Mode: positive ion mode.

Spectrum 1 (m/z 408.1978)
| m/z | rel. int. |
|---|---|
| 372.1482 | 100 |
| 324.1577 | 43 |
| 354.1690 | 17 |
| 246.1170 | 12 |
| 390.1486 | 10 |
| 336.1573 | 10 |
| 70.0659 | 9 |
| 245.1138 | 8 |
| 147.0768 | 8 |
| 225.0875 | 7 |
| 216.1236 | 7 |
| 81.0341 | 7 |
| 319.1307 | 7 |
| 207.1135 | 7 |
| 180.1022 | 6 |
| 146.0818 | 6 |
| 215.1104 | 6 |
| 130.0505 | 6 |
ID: Best ion formula, uncertain: C16H30N3O9+. This ion alone may not settle the call. Some main peaks are unassigned, so the spectrum may be mixed. RT 145 s.

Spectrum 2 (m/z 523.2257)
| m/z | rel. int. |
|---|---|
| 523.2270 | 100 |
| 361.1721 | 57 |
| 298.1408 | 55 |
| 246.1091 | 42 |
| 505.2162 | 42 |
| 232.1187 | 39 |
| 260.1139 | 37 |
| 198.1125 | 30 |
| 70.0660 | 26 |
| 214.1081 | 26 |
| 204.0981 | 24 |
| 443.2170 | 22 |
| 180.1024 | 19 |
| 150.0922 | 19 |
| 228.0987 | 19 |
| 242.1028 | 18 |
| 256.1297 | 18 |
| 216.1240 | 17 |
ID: Low-mass fragments fit 150.0922 C9H12NO+, 70.0660 C4H8N+. Possible markers: 70.0660 (proline immonium). RT 145 s.

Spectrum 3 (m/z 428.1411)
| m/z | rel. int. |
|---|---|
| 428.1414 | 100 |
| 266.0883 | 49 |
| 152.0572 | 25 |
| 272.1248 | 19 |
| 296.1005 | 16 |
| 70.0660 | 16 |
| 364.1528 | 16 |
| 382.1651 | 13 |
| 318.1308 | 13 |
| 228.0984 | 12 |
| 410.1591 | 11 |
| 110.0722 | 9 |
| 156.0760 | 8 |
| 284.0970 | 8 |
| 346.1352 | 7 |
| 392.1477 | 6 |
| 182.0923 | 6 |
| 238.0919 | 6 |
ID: Precursor loses C5H8O4 to 296.1005. Low-mass fragments fit 110.0722 C5H8N3+. Possible markers: 110.0722 (histidine immonium). RT 145 s.

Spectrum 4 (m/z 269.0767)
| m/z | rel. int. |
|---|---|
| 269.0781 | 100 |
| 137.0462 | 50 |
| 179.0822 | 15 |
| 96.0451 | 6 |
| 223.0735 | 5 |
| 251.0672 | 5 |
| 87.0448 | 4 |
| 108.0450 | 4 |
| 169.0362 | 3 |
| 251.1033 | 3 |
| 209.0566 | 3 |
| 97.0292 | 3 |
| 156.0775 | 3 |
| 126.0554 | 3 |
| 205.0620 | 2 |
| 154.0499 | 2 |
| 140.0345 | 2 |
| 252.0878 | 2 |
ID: Best ion formula, uncertain: C11H13N2O6+. RT 145 s.

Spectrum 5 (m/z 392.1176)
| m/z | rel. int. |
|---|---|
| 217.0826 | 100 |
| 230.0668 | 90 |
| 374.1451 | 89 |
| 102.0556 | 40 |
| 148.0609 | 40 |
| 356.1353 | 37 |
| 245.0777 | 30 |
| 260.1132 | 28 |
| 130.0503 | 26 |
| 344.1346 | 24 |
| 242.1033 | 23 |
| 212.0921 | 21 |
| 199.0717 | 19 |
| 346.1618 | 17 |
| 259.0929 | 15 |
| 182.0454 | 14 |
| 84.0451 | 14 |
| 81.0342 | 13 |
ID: Precursor loses C6H10O5 to 230.0668. Low-mass fragments fit 148.0609 C5H10NO4+, 130.0503 C5H8NO3+, 102.0556 C4H8NO2+, 84.0451 C4H6NO+, 81.0342 C5H5O+. RT 145 s.

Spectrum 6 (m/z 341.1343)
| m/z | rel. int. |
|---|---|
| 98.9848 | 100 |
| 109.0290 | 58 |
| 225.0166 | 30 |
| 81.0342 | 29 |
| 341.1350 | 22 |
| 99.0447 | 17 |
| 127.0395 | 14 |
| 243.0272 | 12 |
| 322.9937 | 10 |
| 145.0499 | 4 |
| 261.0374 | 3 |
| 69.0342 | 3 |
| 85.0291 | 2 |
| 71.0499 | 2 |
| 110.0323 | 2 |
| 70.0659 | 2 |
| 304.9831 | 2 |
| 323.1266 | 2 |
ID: Low-mass fragments fit 127.0395 C6H7O3+, 109.0290 C6H5O2+, 99.0447 C5H7O2+, 81.0342 C5H5O+. RT 145 s.

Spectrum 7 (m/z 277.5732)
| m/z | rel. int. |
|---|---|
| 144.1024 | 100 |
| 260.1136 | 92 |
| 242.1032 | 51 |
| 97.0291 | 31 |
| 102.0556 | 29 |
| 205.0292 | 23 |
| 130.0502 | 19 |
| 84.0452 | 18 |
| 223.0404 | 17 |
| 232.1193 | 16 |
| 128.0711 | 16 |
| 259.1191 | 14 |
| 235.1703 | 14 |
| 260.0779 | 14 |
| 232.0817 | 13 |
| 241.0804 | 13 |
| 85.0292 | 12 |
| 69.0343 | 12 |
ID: Low-mass fragments fit 69.0343 C4H5O+. RT 145 s.

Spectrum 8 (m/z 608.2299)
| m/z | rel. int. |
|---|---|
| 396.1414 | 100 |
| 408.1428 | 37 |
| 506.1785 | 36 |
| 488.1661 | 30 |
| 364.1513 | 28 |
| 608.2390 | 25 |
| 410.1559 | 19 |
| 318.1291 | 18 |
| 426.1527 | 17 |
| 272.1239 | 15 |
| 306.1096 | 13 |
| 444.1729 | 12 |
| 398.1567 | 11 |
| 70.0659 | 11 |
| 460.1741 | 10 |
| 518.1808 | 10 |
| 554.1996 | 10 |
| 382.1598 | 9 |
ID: Low-mass fragments fit 70.0659 C4H8N+. RT 146 s.

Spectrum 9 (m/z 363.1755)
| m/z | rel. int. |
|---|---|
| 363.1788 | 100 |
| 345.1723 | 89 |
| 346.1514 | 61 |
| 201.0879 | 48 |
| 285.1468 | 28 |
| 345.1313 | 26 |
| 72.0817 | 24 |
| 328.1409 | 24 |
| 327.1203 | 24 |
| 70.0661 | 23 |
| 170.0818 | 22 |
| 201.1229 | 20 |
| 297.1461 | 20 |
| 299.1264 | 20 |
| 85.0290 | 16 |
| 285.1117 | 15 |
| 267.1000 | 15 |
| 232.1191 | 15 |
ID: Best ion formula, uncertain: C15H27N2O8+. This ion alone may not settle the call. Estimated probability 0.68. RT 146 s.
Assigned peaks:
- 363.1788 = C15H27N2O8+ precursor
- 346.1514 = C15H24NO8+ (loss of NH3)
- 328.1409 = C15H22NO7+ (loss of H2O + NH3)
- 297.1461 = C14H21N2O5+ (loss of CH6O3)
- 285.1468 = C13H21N2O5+ (loss of C2H6O3)
- 232.1191 = C10H18NO5+
- 201.0879 = C8H13N2O4+
- 170.0818 = C8H12NO3+
- 85.0290 = C4H5O2+
- 72.0817 = C4H10N+
- 70.0661 = C4H8N+

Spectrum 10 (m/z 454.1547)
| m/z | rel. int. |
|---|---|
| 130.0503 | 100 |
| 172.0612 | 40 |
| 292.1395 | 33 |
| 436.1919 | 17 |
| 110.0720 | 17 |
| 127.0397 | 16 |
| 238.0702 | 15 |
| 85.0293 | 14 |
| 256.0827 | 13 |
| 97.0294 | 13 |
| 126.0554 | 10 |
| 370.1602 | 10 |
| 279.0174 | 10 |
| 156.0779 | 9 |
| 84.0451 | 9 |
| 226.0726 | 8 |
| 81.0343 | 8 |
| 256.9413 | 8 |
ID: C17H28NO13+; most likely C17H27NO13 as [M+H]+. No structure assigned. Estimated probability 0.85. RT 146 s.
Assigned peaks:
- 292.1395 = C12H22NO7+
- 256.0827 = C11H14NO6+
- 226.0726 = C10H12NO5+
- 172.0612 = C7H10NO4+
- 130.0503 = C5H8NO3+
- 127.0397 = C6H7O3+
- 126.0554 = C6H8NO2+
- 97.0294 = C5H5O2+
- 85.0293 = C4H5O2+
- 84.0451 = C4H6NO+
- 81.0343 = C5H5O+

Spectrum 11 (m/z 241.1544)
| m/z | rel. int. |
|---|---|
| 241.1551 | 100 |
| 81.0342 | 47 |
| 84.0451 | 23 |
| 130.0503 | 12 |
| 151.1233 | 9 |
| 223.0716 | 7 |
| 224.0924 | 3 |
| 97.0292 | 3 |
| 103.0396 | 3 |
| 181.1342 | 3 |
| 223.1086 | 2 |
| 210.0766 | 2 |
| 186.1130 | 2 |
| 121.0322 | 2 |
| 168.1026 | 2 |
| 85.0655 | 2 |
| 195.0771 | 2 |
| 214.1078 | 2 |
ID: Best ion formula, uncertain: C12H21N2O3+. Estimated probability 0.52. RT 146 s.
Assigned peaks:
- 241.1551 = C12H21N2O3+ precursor
- 186.1130 = C9H16NO3+ (loss of C3H5N)
- 181.1342 = C10H17N2O+ (loss of C2H4O2)
- 168.1026 = C9H14NO2+ (loss of C3H7NO)
- 151.1233 = C9H15N2+ (loss of C3H6O3)
- 130.0503 = C5H8NO3+
- 103.0396 = C4H7O3+
- 97.0292 = C5H5O2+
- 85.0655 = C5H9O+
- 84.0451 = C4H6NO+
- 81.0342 = C5H5O+

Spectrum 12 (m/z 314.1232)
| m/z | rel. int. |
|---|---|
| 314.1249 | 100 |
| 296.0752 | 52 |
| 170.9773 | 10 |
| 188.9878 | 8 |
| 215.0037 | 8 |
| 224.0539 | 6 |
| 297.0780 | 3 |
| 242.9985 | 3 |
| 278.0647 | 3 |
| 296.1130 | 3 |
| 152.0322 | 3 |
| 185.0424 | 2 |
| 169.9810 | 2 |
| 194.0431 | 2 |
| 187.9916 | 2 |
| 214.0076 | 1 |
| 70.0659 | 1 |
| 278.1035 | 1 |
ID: The ion is C14H20NO7+. This ion alone may not settle the call. RT 146 s.

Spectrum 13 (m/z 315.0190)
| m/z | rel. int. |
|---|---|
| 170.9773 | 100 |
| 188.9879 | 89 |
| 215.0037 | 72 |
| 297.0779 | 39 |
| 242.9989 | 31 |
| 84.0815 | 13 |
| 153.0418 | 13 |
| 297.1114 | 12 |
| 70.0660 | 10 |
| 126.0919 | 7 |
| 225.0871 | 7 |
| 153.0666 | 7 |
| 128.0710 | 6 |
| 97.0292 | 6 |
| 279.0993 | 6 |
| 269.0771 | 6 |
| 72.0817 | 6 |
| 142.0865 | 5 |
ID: Low-mass fragments fit 97.0292 C5H5O2+, 84.0815 C5H10N+, 70.0660 C4H8N+. RT 146 s.

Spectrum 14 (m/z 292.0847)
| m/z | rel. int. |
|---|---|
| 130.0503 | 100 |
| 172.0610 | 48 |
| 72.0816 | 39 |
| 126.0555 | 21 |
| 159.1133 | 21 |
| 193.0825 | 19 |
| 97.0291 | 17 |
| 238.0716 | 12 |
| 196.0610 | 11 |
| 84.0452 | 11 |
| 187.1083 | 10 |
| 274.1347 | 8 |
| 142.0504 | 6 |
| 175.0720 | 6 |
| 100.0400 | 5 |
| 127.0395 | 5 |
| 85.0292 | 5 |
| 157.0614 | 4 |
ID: Tentative formulas, best first: C11H18NO6S+, score 0.32. Low-mass fragments fit 142.0504 C6H8NO3+, 130.0503 C5H8NO3+, 127.0395 C6H7O3+, 126.0555 C6H8NO2+, 100.0400 C4H6NO2+, 97.0291 C5H5O2+, 85.0292 C4H5O2+, 84.0452 C4H6NO+, 72.0816 C4H10N+. RT 146 s.

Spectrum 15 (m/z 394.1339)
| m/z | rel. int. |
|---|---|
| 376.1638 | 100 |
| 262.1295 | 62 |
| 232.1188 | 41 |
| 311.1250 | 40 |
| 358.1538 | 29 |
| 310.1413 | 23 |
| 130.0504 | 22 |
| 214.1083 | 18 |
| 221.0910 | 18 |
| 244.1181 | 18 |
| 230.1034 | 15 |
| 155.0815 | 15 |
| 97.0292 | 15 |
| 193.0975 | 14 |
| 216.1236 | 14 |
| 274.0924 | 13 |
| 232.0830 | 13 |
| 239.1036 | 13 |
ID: Precursor loses C6H10O5 to 232.0830. Low-mass fragments fit 130.0504 C5H8NO3+, 97.0292 C5H5O2+. RT 146 s.

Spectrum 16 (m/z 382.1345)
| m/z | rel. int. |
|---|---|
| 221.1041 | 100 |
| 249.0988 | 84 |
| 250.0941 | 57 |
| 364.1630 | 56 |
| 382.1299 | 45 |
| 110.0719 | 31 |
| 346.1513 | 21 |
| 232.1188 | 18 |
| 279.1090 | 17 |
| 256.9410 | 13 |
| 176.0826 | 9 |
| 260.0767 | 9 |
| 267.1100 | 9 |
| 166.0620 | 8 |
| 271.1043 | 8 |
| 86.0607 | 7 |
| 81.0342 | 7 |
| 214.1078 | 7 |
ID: Precursor loses C5H8O4 to 250.0941. Low-mass fragments fit 110.0719 C5H8N3+, 86.0607 C4H8NO+, 81.0342 C5H5O+. Possible markers: 110.0719 (histidine immonium). RT 147 s.

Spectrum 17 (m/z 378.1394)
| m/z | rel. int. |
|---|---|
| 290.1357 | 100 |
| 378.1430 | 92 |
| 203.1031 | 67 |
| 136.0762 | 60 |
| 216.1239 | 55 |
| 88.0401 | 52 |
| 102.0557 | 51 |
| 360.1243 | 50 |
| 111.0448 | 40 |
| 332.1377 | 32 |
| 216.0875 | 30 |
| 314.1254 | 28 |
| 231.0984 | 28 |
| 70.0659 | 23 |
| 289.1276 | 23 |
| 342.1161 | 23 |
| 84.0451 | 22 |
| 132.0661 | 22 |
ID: Best ion formula, uncertain: C15H24NO10+. This ion alone may not settle the call. Estimated probability 0.75. RT 147 s.
Assigned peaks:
- 378.1430 = C15H24NO10+ precursor
- 314.1254 = C14H20NO7+ (loss of CH2O2 + H2O)
- 216.1239 = C10H18NO4+
- 216.0875 = C9H14NO5+
- 136.0762 = C8H10NO+
- 132.0661 = C5H10NO3+
- 111.0448 = C6H7O2+
- 102.0557 = C4H8NO2+
- 88.0401 = C3H6NO2+
- 84.0451 = C4H6NO+
- 70.0659 = C4H8N+

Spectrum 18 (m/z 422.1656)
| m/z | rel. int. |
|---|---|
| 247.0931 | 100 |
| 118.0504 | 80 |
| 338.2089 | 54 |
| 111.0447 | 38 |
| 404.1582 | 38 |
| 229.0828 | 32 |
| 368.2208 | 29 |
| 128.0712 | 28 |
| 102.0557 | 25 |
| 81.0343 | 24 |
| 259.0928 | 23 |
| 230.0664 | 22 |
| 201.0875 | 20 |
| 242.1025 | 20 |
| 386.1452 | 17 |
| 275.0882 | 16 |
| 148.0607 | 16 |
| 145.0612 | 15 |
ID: Best ion formula, uncertain: C17H28NO11+. This ion alone may not settle the call. RT 147 s.

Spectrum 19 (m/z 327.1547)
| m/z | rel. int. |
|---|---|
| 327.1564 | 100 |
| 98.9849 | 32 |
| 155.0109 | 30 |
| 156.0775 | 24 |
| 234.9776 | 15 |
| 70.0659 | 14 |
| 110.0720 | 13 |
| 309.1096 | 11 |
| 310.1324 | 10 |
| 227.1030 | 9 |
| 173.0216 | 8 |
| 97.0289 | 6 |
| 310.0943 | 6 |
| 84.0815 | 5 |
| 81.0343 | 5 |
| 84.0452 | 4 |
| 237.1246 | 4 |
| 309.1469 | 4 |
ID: Precursor loses H2O to 309.1469. Low-mass fragments fit 156.0775 C6H10N3O2+, 110.0720 C5H8N3+, 97.0289 C5H5O2+, 84.0815 C5H10N+, 84.0452 C4H6NO+, 81.0343 C5H5O+, 70.0659 C4H8N+. Possible markers: 110.0720 (histidine immonium), 84.0815 (lysine or pipecolate immonium), 70.0659 (proline immonium). RT 147 s.

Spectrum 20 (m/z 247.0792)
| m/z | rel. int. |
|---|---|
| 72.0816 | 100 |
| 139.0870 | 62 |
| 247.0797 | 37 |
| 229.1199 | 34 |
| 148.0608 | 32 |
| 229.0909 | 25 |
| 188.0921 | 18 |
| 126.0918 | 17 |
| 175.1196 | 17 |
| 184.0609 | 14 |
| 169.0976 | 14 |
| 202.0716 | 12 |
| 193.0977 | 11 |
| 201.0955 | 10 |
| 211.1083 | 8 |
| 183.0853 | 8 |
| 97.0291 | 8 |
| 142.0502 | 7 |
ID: Low-mass fragments fit 142.0502 C6H8NO3+, 139.0870 C7H11N2O+, 126.0918 C7H12NO+, 97.0291 C5H5O2+, 72.0816 C4H10N+. RT 147 s.

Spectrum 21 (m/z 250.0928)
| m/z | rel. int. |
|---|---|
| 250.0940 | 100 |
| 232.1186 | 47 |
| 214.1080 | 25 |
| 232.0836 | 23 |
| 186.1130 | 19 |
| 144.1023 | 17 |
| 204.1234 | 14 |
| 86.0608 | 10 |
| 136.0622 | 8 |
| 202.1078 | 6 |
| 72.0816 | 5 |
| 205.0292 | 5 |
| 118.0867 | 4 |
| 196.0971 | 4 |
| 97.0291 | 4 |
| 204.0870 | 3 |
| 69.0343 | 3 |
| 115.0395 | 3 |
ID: Precursor loses H2O to 232.0836. Low-mass fragments fit 144.1023 C7H14NO2+, 136.0622 C5H6N5+, 118.0867 C5H12NO2+, 115.0395 C5H7O3+, 97.0291 C5H5O2+, 86.0608 C4H8NO+, 72.0816 C4H10N+, 69.0343 C4H5O+. Possible markers: 136.0622 (protonated adenine). RT 147 s.

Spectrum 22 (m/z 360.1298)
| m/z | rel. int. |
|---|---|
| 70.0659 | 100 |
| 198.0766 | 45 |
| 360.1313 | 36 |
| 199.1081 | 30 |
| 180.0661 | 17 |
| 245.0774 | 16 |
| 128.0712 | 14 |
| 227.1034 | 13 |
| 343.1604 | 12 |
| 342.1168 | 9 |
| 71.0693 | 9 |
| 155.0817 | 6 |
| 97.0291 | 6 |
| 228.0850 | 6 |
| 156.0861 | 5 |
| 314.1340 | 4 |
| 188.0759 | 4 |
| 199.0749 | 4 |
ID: Low-mass fragments fit 128.0712 C6H10NO2+, 97.0291 C5H5O2+, 70.0659 C4H8N+. Possible markers: 70.0659 (proline immonium). RT 147 s.

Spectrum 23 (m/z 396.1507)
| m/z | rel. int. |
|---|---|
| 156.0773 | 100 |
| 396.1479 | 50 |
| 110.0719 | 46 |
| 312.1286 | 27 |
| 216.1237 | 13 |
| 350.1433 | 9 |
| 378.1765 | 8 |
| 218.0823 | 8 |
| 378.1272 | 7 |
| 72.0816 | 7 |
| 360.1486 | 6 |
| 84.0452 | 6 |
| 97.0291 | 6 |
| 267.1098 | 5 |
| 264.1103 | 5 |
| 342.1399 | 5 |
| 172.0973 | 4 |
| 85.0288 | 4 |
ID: Tentative formulas, best first: C16H22N5O7+, score 0.10. Low-mass fragments fit 156.0773 C6H10N3O2+, 110.0719 C5H8N3+, 97.0291 C5H5O2+, 84.0452 C4H6NO+, 72.0816 C4H10N+. Possible markers: 110.0719 (histidine immonium). RT 147 s.

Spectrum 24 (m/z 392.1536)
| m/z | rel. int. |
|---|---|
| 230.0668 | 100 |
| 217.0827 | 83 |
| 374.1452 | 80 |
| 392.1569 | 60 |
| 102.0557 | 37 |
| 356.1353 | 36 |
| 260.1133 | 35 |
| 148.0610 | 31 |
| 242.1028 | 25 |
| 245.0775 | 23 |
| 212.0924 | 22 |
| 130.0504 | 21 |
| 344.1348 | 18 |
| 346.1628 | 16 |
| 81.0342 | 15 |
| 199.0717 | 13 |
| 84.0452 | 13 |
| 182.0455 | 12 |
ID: Precursor loses H2O to 374.1452, 2 H2O to 356.1353, C5H8O4 to 260.1133, C6H12O6 to 212.0924. Low-mass fragments fit 148.0610 C5H10NO4+, 130.0504 C5H8NO3+, 102.0557 C4H8NO2+, 84.0452 C4H6NO+, 81.0342 C5H5O+. RT 148 s.

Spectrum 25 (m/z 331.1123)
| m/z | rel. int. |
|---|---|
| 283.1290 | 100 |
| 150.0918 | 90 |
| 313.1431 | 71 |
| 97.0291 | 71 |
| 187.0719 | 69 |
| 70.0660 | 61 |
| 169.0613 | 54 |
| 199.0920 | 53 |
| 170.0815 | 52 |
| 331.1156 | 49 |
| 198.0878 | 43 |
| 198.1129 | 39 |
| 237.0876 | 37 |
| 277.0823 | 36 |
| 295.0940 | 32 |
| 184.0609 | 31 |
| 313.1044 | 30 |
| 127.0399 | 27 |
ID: Precursor loses H2O to 313.1044, 3 H2O to 277.0823, C6H10O5 to 169.0613. Low-mass fragments fit 170.0815 C8H12NO3+, 169.0613 C7H9N2O3+, 150.0918 C9H12NO+, 127.0399 C6H7O3+, 97.0291 C5H5O2+, 70.0660 C4H8N+. Possible markers: 70.0660 (proline immonium). RT 148 s.

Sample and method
Source given for the study: cereal vinegar sediment (food)
Acquired on: Q Exactive HF-X
Study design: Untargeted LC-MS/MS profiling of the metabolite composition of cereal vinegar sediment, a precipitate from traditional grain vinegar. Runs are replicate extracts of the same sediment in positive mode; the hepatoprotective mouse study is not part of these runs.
Material: cereal vinegar sediment
Method: positive mode, HSS T3, Q Exactive HF-X
Extract: 80% methanol
Project: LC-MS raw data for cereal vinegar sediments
Keywords: cereal vinegar sediment, LC-MS
